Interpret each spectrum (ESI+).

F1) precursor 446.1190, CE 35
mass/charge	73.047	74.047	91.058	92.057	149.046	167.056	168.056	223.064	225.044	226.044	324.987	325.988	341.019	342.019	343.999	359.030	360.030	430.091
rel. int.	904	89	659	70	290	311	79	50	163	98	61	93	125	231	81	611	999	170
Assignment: Likely siloxane background ion. RT 422 s.

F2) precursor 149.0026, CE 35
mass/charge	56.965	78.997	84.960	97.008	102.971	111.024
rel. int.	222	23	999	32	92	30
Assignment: Probably not a sample metabolite as such: calcium adduct ion, CaC5H5N2O+. The spectrum may be mixed. RT 422 s.

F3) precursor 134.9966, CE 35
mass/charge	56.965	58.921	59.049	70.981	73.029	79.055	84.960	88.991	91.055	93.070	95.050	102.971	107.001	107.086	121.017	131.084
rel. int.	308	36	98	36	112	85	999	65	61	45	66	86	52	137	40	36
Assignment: Probably not a sample metabolite as such: calcium adduct ion, CaC2H7O4+. The spectrum may be mixed. RT 423 s.

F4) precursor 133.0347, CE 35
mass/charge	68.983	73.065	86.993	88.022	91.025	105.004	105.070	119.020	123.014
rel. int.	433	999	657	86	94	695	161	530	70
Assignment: Probably not a sample metabolite as such: magnesium adduct ion, MgC3H9O4+. The spectrum may be mixed. RT 423 s.

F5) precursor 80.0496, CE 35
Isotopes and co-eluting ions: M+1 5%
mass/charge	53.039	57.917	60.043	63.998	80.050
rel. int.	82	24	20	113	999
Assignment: Composition C5H6N+; not identified further. This scan alone may not settle the call. RT 423 s.

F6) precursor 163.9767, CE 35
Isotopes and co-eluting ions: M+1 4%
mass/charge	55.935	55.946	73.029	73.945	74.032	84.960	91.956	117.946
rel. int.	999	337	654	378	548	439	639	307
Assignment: Likely inorganic or metal-containing ion. RT 423 s.

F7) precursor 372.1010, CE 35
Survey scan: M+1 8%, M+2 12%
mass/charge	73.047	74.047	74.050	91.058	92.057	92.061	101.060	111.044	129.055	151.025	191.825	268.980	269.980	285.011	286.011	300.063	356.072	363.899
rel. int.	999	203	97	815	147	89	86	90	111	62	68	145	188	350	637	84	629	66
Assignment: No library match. Formula: undetermined. Fragments with one fitting formula: 129.055 C6H9O3+, 111.044 C6H7O2+, 101.060 C5H9O2+. RT 424 s.

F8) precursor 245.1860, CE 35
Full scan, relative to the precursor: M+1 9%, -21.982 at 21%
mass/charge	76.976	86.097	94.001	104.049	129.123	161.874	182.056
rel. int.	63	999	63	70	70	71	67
annotation	-	C5H12N+	-	-	-	-	-
Assignment: C12H25N2O3+; most likely C12H24N2O3 as [M+H]+. No structure assigned. RT 424 s.
Ranked candidates for C12H24N2O3 [M+H]+: Leucylleucine, CC(C)CC(N)C(=O)NC(CC(C)C)C(=O)O, p=0.30; H-Leu-Ile-OH, CCC(C)C(NC(=O)C(N)CC(C)C)C(=O)O, p=0.04; H-Ile-Leu-OH, CCC(C)C(N)C(=O)NC(CC(C)C)C(=O)O, p=0.04; something else, p=0.62

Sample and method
Species: Vibrio cholerae
Mass spectrometer: Thermo Fusion Orbitrap
Study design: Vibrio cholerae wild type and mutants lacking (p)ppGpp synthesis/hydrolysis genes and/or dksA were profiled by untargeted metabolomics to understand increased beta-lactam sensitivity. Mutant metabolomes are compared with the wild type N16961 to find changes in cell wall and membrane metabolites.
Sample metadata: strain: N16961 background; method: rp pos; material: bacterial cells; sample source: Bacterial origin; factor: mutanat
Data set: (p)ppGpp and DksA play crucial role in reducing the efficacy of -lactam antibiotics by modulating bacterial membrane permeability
